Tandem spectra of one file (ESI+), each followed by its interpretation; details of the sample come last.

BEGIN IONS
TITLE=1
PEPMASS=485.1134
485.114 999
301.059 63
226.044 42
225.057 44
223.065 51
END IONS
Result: Likely siloxane background ion. This scan alone may not settle the call. Estimated probability 0.93. Observed at 469 s.

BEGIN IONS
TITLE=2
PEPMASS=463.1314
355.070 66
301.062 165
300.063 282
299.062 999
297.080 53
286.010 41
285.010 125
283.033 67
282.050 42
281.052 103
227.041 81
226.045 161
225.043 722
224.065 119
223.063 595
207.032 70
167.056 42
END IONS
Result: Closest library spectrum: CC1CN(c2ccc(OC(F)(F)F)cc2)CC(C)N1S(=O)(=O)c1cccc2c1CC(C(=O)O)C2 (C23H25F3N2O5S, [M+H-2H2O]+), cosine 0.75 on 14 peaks; too weak to name it. Observed at 469 s.

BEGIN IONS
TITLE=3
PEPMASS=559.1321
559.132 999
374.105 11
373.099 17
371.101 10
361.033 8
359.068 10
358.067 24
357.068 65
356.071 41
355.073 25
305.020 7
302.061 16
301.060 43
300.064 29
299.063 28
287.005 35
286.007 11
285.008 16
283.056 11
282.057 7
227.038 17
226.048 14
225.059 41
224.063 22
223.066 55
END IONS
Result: Likely siloxane background ion. This scan alone may not settle the call. Estimated probability 0.93. Observed at 510 s.

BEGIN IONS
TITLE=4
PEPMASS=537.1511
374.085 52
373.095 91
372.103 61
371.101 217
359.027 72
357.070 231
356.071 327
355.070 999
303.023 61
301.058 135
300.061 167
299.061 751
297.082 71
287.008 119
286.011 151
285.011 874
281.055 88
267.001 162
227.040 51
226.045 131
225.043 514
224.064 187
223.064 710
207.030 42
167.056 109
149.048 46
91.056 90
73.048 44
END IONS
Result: Likely siloxane background ion. Estimated probability 0.95. Observed at 510 s.

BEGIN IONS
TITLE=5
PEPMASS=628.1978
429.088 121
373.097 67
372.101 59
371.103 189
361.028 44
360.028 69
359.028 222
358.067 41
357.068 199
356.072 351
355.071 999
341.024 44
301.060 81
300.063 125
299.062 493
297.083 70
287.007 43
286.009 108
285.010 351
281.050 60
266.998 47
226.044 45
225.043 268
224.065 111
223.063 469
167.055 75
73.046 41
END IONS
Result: Likely siloxane background ion. Estimated probability 0.95. Observed at 544 s.

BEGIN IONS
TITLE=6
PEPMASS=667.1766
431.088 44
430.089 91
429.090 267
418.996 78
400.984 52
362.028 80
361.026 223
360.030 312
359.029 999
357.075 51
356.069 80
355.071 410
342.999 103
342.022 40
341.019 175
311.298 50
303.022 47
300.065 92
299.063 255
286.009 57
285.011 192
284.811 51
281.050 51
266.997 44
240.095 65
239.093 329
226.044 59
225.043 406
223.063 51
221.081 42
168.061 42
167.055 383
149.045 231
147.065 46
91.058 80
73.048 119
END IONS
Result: Likely siloxane background ion. Estimated probability 0.95. Observed at 575 s.

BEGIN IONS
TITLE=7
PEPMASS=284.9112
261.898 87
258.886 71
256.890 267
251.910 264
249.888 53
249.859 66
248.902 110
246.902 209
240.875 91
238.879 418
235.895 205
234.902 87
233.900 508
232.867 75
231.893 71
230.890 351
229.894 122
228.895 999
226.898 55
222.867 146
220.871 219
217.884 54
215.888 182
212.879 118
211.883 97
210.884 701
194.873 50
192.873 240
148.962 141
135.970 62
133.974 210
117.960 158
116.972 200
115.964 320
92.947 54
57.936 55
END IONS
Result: Likely inorganic or metal-containing ion. Estimated probability 0.80. Observed at 618 s.

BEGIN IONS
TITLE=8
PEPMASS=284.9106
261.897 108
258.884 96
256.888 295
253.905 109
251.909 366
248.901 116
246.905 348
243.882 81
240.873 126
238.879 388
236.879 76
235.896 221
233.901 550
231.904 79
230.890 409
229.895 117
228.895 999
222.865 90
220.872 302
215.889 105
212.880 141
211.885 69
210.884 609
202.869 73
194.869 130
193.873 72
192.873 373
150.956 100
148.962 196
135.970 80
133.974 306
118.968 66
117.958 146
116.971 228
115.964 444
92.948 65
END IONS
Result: Likely inorganic or metal-containing ion. Estimated probability 0.80. Observed at 648 s.

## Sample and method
Mass spectrometer: impact
Study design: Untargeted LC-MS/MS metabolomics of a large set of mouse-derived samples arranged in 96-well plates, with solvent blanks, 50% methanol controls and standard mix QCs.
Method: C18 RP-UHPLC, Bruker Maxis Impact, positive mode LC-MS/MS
Run type: blank
Accession: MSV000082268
